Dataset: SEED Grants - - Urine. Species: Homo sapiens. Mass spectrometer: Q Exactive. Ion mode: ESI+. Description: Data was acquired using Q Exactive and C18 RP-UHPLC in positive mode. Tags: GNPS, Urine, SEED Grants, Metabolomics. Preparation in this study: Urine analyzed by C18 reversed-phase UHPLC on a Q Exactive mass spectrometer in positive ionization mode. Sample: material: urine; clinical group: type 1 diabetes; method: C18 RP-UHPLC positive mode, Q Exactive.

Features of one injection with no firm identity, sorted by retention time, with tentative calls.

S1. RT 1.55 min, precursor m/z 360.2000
**10-100%** 60.0811 [C3H10N+], 85.0284 [C4H5O2+], 107.0855 [C8H11+], 125.0959 [C8H13O+], 153.0909 [C9H13O2+], 234.0210, 237.1119, 255.1225 [C13H19O5+], 314.1950 [C16H28NO5+ (loss of CH2O2)], 360.2014 [C17H30NO7+ precursor]
Call: A weak lead: CAR 10:2;O3, C17H29NO7, [M+H]+. (p = 0.63)

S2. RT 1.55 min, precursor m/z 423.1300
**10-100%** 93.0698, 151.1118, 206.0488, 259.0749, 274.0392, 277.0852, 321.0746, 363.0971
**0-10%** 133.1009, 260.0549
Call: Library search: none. No formula scored well. Small ions: 151.1118 C10H15O+, 133.1009 C10H13+, 93.0698 C7H9+.

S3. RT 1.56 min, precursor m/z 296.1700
**10-100%** 61.0400, 87.0441 [C4H7O2+], 89.0597 [C4H9O2+], 103.0388 [C4H7O3+], 130.0498, 133.0857 [C6H13O3+], 231.1124
**0-10%** 102.0550, 131.0700 [C6H11O3+], 138.1275
Call: Tentative composition C12H26NO7+. (p = 0.50)

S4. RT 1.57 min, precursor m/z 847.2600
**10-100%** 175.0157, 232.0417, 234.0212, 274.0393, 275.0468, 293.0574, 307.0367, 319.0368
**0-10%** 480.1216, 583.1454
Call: Tentatively N6-Threonylcarbamoyladenosine, CC(O)C(NC(=O)Nc1ncnc2c1ncn2C1OC(CO)C(O)C1O)C(=O)O or a related isomer (C15H20N6O8, [2M+Na]+). Another ion of the same compound would help confirm this. (p = 0.50)

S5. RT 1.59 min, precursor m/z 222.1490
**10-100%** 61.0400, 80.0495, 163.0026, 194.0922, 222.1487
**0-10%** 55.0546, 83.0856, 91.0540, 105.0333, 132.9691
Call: Likely 8-pyridin-1-ium-1-yloctanoic acid, O=C(O)CCCCCCC[n+]1ccccc1 (C13H20NO2, [M]+).

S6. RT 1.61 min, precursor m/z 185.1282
**10-100%** 125.1072 [C7H13N2+ (loss of C2H4O2)], 126.0912 [C7H12NO+ (loss of C2H5NO)], 143.1178 [C7H15N2O+ (loss of C2H2O)], 185.1282 [C9H17N2O2+ precursor]
**0-10%** 84.9597, 98.0599 [C5H8NO+ (loss of C4H9NO)], 100.0755 [C5H10NO+ (loss of C4H7NO)], 109.0647 [C7H9O+ (loss of C2H8N2O)], 121.0646 [C8H9O+ (loss of CH8N2O)], 163.0025
Call: Likely formula C9H16N2O2 ([M+H]+, ion C9H17N2O2+). (p = 0.87).
Possible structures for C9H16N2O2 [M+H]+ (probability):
- N-[3-(2-oxopyrrolidin-1-yl)propyl]acetamide, CC(=O)NCCCN1CCCC1=O, p=0.37
- something else, p=0.63

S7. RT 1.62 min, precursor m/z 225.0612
**10-100%** 61.0110 [C2H5S+], 67.0545 [C5H7+], 71.0493 [C4H7O+], 95.0491 [C6H7O+], 113.0596 [C6H9O2+], 115.0574 [C6H11S+], 143.0526 [C7H11OS+ (loss of CH6O2S)], 161.0630 [C7H13O2S+ (loss of CH4OS)], 178.0977, 207.0504 [C8H15O2S2+ (loss of H2O)]
Call: Likely formula C8H16O3S2 ([M+H]+, ion C8H17O3S2+). (p = 0.77)

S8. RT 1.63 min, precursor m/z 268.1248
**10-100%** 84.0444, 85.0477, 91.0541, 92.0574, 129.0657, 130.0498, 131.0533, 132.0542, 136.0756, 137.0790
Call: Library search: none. No formula scored well. Small ions: 130.0498 C5H8NO3+, 129.0657 C5H9N2O2+.

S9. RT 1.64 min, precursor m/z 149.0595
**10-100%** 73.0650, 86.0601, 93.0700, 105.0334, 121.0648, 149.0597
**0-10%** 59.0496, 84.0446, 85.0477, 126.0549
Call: Composition C9H9O2+; not identified further.

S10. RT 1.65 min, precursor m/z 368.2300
**10-100%** 104.0705 [C4H10NO2+], 110.0712 [C5H8N3+], 130.0498 [C5H8NO3+], 166.0609 [C7H8N3O2+], 193.0494 [C10H9O4+], 209.1399 [C10H17N4O+], 220.1082 [C11H14N3O2+], 237.1343 [C11H17N4O2+], 269.1602 [C12H21N4O3+ (loss of C5H9NO)], 309.0816
Call: Tentatively CC(C)CC(NC(=O)C(Cc1cnc[nH]1)NC(=O)C(N)C(C)C)C(=O)O or a related isomer (C17H29N5O4, [M+H]+). Likely class: Polypeptides. (p = 0.52)

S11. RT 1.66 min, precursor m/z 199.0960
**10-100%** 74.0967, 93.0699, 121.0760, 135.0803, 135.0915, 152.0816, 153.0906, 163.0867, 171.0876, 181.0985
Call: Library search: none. No formula scored well. Precursor loses CH2O2 to 153.0906, CH2O2 + H2O to 135.0803. Small ions: 152.0816 C7H10N3O+, 135.0915 C8H11N2+, 135.0803 C9H11O+, 121.0760 C7H9N2+, 93.0699 C7H9+.

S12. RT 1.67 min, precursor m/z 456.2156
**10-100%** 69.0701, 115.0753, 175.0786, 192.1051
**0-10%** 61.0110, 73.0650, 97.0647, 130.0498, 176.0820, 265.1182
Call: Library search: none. Candidate ion formulas, none certain: C21H34N3O6S+ (score 0.39, explains 100%). Small ions: 115.0753 C6H11O2+, 69.0701 C5H9+.

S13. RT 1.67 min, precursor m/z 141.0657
**10-100%** 61.0400, 81.0699, 89.0183, 95.0603 [C5H7N2+ (loss of CH2O2)], 95.0854, 96.0807, 98.0236 [C4H4NO2+ (loss of C2H5N)], 114.0661, 124.0756, 141.0655 [C6H9N2O2+ precursor]
Call: Likely formula C6H8N2O2 ([M+H]+, ion C6H9N2O2+). (p = 0.89)

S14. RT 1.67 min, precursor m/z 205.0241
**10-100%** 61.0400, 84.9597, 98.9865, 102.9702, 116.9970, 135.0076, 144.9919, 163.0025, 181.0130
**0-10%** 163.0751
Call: Probably not a sample metabolite as such: calcium adduct ion, CaC3H9N4O4+. (p = 0.82)

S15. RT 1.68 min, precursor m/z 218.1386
**10-100%** 61.0400, 84.0444 [C4H6NO+], 84.0809 [C5H10N+], 91.0541 [C7H7+], 136.0756 [C8H10NO+ (loss of C2H10O3)], 144.0807, 145.0843, 176.0704, 182.1175 [C10H16NO2+ (loss of 2 H2O)], 200.1279 [C10H18NO3+ (loss of H2O)]
Call: Tentative composition C10H20NO4+. (p = 0.81)

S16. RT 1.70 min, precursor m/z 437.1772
**10-100%** 59.0495 [C3H7O+], 61.0400, 79.0543 [C6H7+], 107.0490 [C7H7O+], 109.1011 [C8H13+], 137.0960 [C9H13O+], 141.0181 [C6H5O4+], 165.0909 [C10H13O2+], 183.1015 [C10H15O3+]
**0-10%** 119.0850 [C9H11+]
Call: Tentative composition C17H29N2O11+. (p = 0.51)

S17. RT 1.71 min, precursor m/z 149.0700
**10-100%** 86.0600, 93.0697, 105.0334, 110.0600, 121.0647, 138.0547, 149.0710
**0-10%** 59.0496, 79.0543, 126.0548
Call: Composition C8H9N2O+; not identified further. Possibly formed in the source.

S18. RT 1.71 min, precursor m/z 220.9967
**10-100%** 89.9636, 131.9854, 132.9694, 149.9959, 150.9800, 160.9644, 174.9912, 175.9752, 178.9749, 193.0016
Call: Likely inorganic or metal-containing ion. (p = 0.80)

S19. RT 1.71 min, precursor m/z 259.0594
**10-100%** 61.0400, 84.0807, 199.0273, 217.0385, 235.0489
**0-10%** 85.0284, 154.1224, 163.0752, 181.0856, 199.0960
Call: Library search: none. No formula scored well. Small ions: 85.0284 C4H5O2+, 84.0807 C5H10N+.

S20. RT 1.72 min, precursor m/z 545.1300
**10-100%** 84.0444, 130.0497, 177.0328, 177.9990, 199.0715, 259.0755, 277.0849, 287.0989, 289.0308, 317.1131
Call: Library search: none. No formula scored well. Small ions: 130.0497 C5H8NO3+, 84.0444 C4H6NO+.

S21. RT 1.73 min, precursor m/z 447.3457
**10-100%** 133.0647 [C9H9O+], 175.0750 [C11H11O2+], 193.0858 [C11H13O3+], 211.0962 [C11H15O4+], 344.9973
**0-10%** 61.0400, 259.1186, 260.0396, 283.0495, 301.0663
Call: Tentative composition C28H47O4+. (p = 0.80).
Possible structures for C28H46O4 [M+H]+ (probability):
- CCCC(CC)CCCCC(CC)C1CCCc2ccc(C(O)C(C)C(=O)OC)cc2O1, p=0.11
- 21-(1,3-benzodioxol-5-yl)henicosanoic acid, O=C(O)CCCCCCCCCCCCCCCCCCCCc1ccc2c(c1)OCO2, p=0.04
- something else, p=0.85

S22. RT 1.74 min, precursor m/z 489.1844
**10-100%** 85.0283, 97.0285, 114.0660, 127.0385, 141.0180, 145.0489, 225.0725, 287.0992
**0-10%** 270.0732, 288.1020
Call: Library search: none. No formula scored well. Small ions: 114.0660 C4H8N3O+, 97.0285 C5H5O2+, 85.0283 C4H5O2+.

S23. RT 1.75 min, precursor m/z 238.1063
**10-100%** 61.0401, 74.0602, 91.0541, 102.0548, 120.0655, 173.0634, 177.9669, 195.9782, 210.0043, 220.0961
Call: Tentatively phenylacetylthreonine, CC(O)C(NC(=O)Cc1ccccc1)C(=O)O or a related isomer (C12H15NO4, [M+H]+).

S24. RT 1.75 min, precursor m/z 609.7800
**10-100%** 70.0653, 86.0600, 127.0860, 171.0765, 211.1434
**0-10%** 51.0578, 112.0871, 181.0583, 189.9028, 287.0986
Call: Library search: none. No formula scored well. Small ions: 171.0765 C7H11N2O3+, 86.0600 C4H8NO+, 70.0653 C4H8N+.

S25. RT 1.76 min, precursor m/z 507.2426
**10-100%** 130.0499 [C5H8NO3+], 248.0889, 265.1154
**0-10%** 123.0526, 151.0476 [C5H8N2NaO2+], 152.0320 [C5H7NNaO3+], 165.0759, 169.0582 [C5H10N2NaO3+], 243.1335, 266.1189
Call: Tentative composition C22H36N4NaO8+. Likely class: Carboxylic acids and derivatives. (p = 0.80)

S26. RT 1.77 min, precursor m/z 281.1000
**10-100%** 136.0617 [C5H6N5+], 162.0409 [C6H4N5O+], 281.0984 [C10H13N6O4+ precursor]
**0-10%** 61.0401, 120.0657 [C4H10NO3+], 150.0773, 173.0630, 219.0504, 221.0342, 237.0620
Call: [M+H]+ of C10H12N6O4; best candidate, uncertain: 3-hydroxy-2-(7H-purin-6-ylcarbamoylamino)butanoic acid, CC(O)C(NC(=O)Nc1ncnc2nc[nH]c12)C(=O)O. (p = 0.65).
Possible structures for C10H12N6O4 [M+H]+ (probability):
- 3-hydroxy-2-(7H-purin-6-ylcarbamoylamino)butanoic acid, CC(O)C(NC(=O)Nc1ncnc2nc[nH]c12)C(=O)O, p=0.65
- something else, p=0.35

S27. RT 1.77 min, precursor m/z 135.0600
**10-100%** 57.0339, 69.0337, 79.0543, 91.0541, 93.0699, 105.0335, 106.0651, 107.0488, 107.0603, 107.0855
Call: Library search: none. No formula scored well. Small ions: 57.0339 C3H5O+.

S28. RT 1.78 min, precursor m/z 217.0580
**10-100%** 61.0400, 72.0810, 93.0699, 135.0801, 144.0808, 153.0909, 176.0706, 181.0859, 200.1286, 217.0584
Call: Tentative composition C9H10N2NaO3+. Another ion of the same compound would help confirm this.

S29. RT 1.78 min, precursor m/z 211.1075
**10-100%** 70.0653 [C4H8N+], 86.0600 [C4H8NO+], 211.1075 [C10H15N2O3+ precursor]
**0-10%** 98.0599 [C5H8NO+], 111.0439 [C6H7O2+], 114.0548 [C5H8NO2+ (loss of C5H7NO)], 127.0863 [C6H11N2O+ (loss of C4H4O2)], 164.0818, 170.9428, 194.0928
Call: Tentatively Cyclic-Pro-hyp, O=C1C2CC(O)CN2C(=O)C2CCCN12 or a related isomer (C10H14N2O3, [M+H]+). Likely class: Carboxylic acids and derivatives. (p = 0.57).
Possible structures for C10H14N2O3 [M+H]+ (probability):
- Cyclic-Pro-hyp, O=C1C2CC(O)CN2C(=O)C2CCCN12, p=0.57
- something else, p=0.43

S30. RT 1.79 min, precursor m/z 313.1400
**10-100%** 72.0810 [C4H10N+], 84.0808 [C5H10N+], 85.0284 [C4H5O2+], 137.0707 [C7H9N2O+], 138.0549 [C7H8NO2+], 151.0755 [C9H11O2+], 204.1017 [C12H14NO2+], 249.1233 [C13H17N2O3+ (loss of CH2O2 + H2O)], 267.1336 [C13H19N2O4+ (loss of CH2O2)], 313.1368 [C14H21N2O6+ precursor]
Call: Tentative composition C14H21N2O6+. A better scan would help confirm this. (p = 0.66)
